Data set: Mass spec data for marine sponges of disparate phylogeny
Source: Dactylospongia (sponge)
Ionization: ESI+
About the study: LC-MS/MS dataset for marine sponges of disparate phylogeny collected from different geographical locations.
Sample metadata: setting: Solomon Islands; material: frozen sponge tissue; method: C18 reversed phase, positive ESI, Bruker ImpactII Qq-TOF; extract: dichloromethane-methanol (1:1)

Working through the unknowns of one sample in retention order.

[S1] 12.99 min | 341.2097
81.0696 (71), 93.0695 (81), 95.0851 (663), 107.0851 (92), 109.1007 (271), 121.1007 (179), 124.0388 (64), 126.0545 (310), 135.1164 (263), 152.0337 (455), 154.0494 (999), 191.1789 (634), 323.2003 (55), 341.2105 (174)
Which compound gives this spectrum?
Best ion formula, uncertain: C22H29O3+. (p = 0.53).
Peak assignments: 81.0696: C6H9+; 93.0695: C7H9+; 95.0851: C7H11+; 107.0851: C8H11+; 109.1007: C8H13+; 323.2003: C22H27O2+ loss of H2O; 341.2105: C22H29O3+ precursor

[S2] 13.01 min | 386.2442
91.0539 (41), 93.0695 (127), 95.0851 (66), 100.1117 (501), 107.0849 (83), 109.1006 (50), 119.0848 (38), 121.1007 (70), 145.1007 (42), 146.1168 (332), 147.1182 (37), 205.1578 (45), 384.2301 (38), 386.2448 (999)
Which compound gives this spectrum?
Low-mass fragments fit 145.1007 C11H13+, 100.1117 C6H14N+, 95.0851 C7H11+, 93.0695 C7H9+, 91.0539 C7H7+. Ranked ion formulas (unconfirmed): C22H32N3O3+ 0.24; C20H37NO4P+ 0.14.

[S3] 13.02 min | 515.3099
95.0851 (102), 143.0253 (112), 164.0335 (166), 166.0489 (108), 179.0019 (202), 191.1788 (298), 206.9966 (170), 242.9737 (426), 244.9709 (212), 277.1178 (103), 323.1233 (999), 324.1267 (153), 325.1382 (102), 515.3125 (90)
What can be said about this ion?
Low-mass fragments fit 95.0851 C7H11+.

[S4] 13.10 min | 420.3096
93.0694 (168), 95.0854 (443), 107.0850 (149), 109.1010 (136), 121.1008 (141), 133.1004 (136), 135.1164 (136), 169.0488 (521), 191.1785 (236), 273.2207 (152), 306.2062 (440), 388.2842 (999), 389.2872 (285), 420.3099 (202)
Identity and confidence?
C25H42NO4+; most likely C25H41NO4 as [M+H]+. No structure assigned. (p = 0.74).
Peak assignments: 93.0694: C7H9+; 95.0854: C7H11+; 107.0850: C8H11+; 109.1010: C8H13+; 133.1004: C10H13+; 169.0488: C8H9O4+; 273.2207: C19H29O+; 306.2062: C18H28NO3+; 388.2842: C24H38NO3+ loss of CH4O; 420.3099: C25H42NO4+ precursor

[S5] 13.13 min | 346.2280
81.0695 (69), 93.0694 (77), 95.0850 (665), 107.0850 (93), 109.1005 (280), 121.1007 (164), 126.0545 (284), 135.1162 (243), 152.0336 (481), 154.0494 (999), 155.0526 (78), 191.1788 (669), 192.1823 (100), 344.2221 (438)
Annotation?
Low-mass fragments fit 95.0850 C7H11+, 93.0694 C7H9+, 81.0695 C6H9+.

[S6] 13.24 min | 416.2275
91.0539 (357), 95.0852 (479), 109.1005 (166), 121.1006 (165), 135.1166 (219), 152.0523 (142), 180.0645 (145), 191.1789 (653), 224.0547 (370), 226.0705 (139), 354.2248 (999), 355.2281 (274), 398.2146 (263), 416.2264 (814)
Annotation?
C24H34NO3S+; most likely C24H33NO3S as [M+H]+. No structure assigned. A better scan would help confirm this. (p = 0.81).
Peak assignments: 91.0539: C7H7+; 95.0852: C7H11+; 109.1005: C8H13+; 152.0523: C8H10NS+; 180.0645: C9H10NO3+; 354.2248: C23H32NS+ loss of CH2O3; 398.2146: C24H32NO2S+ loss of H2O; 416.2264: C24H34NO3S+ precursor

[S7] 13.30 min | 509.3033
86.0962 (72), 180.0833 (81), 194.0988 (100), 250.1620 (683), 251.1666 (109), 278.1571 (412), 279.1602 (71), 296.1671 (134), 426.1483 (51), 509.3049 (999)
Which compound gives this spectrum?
Low-mass fragments fit 86.0962 C5H12N+. Ranked ion formulas (unconfirmed): C27H45N2O5S+ 0.23.

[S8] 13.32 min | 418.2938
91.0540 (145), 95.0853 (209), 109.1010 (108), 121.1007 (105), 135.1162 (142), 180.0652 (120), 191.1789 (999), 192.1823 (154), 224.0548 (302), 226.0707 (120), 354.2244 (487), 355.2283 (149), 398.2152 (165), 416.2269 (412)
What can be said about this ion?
Best ion formula, uncertain: C25H40NO4+. (p = 0.79).
Peak assignments: 91.0540: C7H7+; 95.0853: C7H11+; 109.1010: C8H13+; 180.0652: C9H10NO3+

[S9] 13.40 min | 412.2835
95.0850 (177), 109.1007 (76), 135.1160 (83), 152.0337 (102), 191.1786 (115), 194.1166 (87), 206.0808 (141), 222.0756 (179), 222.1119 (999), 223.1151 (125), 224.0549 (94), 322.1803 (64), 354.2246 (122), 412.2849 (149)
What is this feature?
C26H38NO3+; most likely C26H37NO3 as [M+H]+. No structure assigned. (p = 0.89).
Peak assignments: 95.0850: C7H11+; 109.1007: C8H13+; 152.0337: C7H6NO3+; 194.1166: C11H16NO2+; 206.0808: C11H12NO3+; 222.1119: C12H16NO3+; 412.2849: C26H38NO3+ precursor

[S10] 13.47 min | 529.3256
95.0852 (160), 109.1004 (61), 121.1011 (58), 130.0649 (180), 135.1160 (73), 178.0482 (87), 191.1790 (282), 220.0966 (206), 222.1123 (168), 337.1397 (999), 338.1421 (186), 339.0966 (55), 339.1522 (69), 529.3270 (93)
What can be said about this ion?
Low-mass fragments fit 130.0649 C9H8N+, 95.0852 C7H11+. Ranked ion formulas (unconfirmed): C30H45N2O6+ 0.27.

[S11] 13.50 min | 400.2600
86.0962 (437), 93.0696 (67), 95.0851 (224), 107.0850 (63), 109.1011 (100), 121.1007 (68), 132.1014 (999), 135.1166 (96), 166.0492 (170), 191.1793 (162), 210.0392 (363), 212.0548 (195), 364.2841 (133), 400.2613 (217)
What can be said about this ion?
Best ion formula, uncertain: C26H35NNaO+. Another ion of the same compound would help confirm this. Much of the strong signal is not assigned to this ion.

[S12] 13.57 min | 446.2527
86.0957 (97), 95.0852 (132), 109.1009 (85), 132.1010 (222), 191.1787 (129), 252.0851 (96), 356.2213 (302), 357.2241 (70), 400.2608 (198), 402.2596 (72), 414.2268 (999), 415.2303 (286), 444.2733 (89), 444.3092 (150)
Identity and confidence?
Tentatively C=C1CCCC2C1(C)CCC(C)C2(C)Cc1cc(C(=O)OC)c(O)c(NC(=O)CO)c1O or a related isomer (C25H35NO6, [M+H]+). (p = 0.50).
Peak assignments: 86.0957: C5H12N+; 95.0852: C7H11+; 109.1009: C8H13+; 132.1010: C6H14NO2+; 252.0851: C12H14NO5+; 356.2213: C22H30NO3+ loss of C3H6O3; 414.2268: C24H32NO5+ loss of CH4O
Structure candidates for C25H35NO6 [M+H]+, most likely first: 24% C=C1CCCC2C1(C)CCC(C)C2(C)Cc1cc(C(=O)OC)c(O)c(NC(=O)CO)c1O; 3% C=C1C(C)CCCC1(C)CCC(C)=CCC1=C(O)C(NC(C(=O)O)C(C)O)=CC(=O)C1=O; 73% none of these

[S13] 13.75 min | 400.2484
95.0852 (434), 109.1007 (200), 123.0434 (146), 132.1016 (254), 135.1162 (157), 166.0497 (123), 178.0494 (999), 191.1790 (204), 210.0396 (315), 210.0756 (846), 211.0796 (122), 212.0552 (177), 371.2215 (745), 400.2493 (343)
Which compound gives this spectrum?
Low-mass fragments fit 109.1007 C8H13+, 95.0852 C7H11+. Ranked ion formulas (unconfirmed): C17H39NO7P+ 0.10.

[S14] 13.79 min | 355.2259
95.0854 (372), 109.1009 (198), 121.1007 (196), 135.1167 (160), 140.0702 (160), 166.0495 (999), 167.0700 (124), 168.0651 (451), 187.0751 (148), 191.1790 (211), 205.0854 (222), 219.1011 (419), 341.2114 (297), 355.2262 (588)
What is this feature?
Low-mass fragments fit 109.1009 C8H13+, 95.0854 C7H11+.

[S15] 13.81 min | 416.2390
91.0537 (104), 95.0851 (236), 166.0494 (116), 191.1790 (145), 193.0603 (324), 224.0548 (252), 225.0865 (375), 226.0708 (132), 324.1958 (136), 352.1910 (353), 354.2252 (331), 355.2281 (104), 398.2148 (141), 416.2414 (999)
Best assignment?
Low-mass fragments fit 95.0851 C7H11+.

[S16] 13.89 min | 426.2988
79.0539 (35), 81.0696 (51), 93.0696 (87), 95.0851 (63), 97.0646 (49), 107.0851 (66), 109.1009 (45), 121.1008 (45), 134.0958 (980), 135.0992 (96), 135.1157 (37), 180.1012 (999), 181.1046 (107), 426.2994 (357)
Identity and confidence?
C27H40NO3+; most likely C27H39NO3 as [M+H]+. No structure assigned. (p = 0.90).
Peak assignments: 81.0696: C6H9+; 93.0696: C7H9+; 95.0851: C7H11+; 97.0646: C6H9O+; 107.0851: C8H11+; 109.1009: C8H13+; 134.0958: C9H12N+; 180.1012: C10H14NO2+; 426.2994: C27H40NO3+ precursor
Structure candidates for C27H39NO3 [M+H]+, most likely first: 44% Spongidepsin, C#CCCCC1CC(C)CCC(C)CC(C)C(=O)N(C)C(Cc2ccccc2)C(=O)O1; 56% none of these

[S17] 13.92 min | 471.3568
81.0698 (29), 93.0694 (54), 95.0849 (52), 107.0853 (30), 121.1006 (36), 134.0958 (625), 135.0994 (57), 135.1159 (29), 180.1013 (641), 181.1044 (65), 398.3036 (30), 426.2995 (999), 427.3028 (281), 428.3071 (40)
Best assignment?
Best ion formula, uncertain: C29H47N2O3+. (p = 0.75).
Peak assignments: 93.0694: C7H9+; 95.0849: C7H11+; 134.0958: C9H12N+; 180.1013: C10H14NO2+; 426.2995: C27H40NO3+ loss of C2H7N

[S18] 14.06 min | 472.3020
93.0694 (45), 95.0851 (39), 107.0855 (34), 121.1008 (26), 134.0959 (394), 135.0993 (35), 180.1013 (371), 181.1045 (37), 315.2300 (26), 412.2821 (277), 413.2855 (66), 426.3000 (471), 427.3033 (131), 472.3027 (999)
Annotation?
C26H43NNaO5+; most likely C26H43NO5 as [M+Na]+. No structure assigned. A better scan would help confirm this. (p = 0.90).
Peak assignments: 93.0694: C7H9+; 95.0851: C7H11+; 107.0855: C8H11+; 134.0959: C9H12N+; 180.1013: C10H14NO2+; 412.2821: C24H39NNaO3+ loss of C2H4O2; 426.3000: C25H41NNaO3+ loss of CH2O2; 472.3027: C26H43NNaO5+ precursor

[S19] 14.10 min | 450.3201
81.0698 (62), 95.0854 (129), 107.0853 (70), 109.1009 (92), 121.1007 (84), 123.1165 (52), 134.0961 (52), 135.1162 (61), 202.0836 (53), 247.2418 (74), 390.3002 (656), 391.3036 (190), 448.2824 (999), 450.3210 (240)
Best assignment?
The ion is C26H44NO5+.

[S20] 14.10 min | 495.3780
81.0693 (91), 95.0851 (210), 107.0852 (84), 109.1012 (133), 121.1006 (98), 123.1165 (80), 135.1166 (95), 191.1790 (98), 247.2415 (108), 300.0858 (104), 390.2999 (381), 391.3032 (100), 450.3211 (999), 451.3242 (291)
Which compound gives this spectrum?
Best ion formula, uncertain: C28H51N2O5+. (p = 0.51).
Peak assignments: 81.0693: C6H9+; 95.0851: C7H11+; 107.0852: C8H11+; 109.1012: C8H13+; 123.1165: C9H15+; 247.2415: C18H31+; 390.2999: C24H40NO3+; 450.3211: C26H44NO5+ loss of C2H7N

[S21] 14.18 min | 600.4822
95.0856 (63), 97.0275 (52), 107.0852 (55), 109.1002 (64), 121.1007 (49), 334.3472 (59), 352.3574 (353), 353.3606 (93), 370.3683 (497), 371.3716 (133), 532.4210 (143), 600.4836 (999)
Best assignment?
Precursor loses C5H8 to 532.4210. Ranked ion formulas (unconfirmed): C34H66NO7+ 0.76. If C34H66NO7+: assigned ions: 532.4210 C29H58NO7+, 370.3683 C23H48NO2+, 352.3574 C23H46NO+, 334.3472 C23H44N+, 109.1002 C8H13+, 107.0852 C8H11+, 97.0275 C5H5O2+, 95.0856 C7H11+.

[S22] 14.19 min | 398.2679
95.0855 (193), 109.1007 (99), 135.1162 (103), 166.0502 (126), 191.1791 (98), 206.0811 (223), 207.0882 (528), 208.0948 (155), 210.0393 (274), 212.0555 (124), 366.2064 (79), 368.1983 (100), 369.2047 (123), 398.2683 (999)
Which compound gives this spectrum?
Best ion formula, uncertain: C25H36NO3+. (p = 0.63).
Peak assignments: 95.0855: C7H11+; 109.1007: C8H13+; 166.0502: C8H8NO3+; 206.0811: C11H12NO3+; 398.2683: C25H36NO3+ precursor
Structure candidates for C25H35NO3 [M+H]+, most likely first: 46% C=C1CCCC2C1(C)CCC(C)C2(C)CC1=C2OC(C)(C)N=C2C=C(OC)C1=O; 54% none of these

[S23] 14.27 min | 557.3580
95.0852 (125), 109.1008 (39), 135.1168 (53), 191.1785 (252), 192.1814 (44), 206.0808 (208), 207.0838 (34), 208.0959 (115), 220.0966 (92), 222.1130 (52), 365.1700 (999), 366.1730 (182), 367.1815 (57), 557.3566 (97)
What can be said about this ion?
Low-mass fragments fit 95.0852 C7H11+.

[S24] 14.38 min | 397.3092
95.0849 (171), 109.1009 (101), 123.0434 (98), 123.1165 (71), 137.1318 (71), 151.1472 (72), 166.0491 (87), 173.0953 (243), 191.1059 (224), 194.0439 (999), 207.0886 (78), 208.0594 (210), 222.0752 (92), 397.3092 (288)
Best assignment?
The ion is C27H41O2+. A better scan would help confirm this. Much of the strong signal is not assigned to this ion.

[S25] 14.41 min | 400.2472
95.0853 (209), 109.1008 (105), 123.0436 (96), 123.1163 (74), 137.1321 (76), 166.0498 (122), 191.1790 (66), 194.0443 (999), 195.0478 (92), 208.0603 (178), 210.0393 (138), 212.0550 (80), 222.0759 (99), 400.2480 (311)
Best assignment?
Low-mass fragments fit 137.1321 C10H17+, 123.1163 C9H15+, 109.1008 C8H13+, 95.0853 C7H11+.

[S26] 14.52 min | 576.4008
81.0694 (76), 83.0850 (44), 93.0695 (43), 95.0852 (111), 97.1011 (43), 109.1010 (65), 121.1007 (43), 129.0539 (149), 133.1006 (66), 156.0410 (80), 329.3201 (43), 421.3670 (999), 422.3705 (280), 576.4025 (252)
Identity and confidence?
Best ion formula, uncertain: C30H59NO7P+. (p = 0.61).
Peak assignments: 81.0694: C6H9+; 83.0850: C6H11+; 93.0695: C7H9+; 95.0852: C7H11+; 97.1011: C7H13+; 109.1010: C8H13+; 129.0539: C6H9O3+; 133.1006: C10H13+; 156.0410: C3H11NO4P+; 329.3201: C24H41+; 421.3670: C27H49O3+; 576.4025: C30H59NO7P+ precursor

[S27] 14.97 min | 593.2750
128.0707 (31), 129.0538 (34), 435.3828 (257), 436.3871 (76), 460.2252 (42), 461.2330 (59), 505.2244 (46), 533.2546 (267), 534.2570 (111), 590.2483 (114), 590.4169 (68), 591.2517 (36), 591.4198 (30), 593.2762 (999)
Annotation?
Precursor loses C2H4O2 to 533.2546, C5H8O4 to 461.2330.

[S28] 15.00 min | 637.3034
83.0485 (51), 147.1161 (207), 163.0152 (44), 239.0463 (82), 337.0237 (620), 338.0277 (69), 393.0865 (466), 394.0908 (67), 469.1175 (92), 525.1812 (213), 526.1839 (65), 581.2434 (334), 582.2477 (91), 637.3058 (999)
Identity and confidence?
Best ion formula, uncertain: C33H51O8P2+. (p = 0.58).
Peak assignments: 83.0485: C5H7O+; 147.1161: C11H15+; 163.0152: C5H8O4P+; 239.0463: C11H12O4P+; 393.0865: C15H23O8P2+; 469.1175: C21H27O8P2+; 525.1812: C25H35O8P2+; 581.2434: C29H43O8P2+ loss of C4H8; 637.3058: C33H51O8P2+ precursor
Structure candidates for C33H50O8P2 [M+H]+, most likely first: 47% CC(C)(C)c1ccc(OP2(=O)OCC3(CO2)COP(=O)(Oc2ccc(C(C)(C)C)cc2C(C)(C)C)OC3)c(C(C)(C)C)c1; 53% none of these

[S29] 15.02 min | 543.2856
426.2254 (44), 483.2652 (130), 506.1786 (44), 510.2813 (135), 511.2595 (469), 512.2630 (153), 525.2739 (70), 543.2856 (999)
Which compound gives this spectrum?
Precursor loses H2O to 525.2739, CH4O to 511.2595, C2H4O2 to 483.2652.
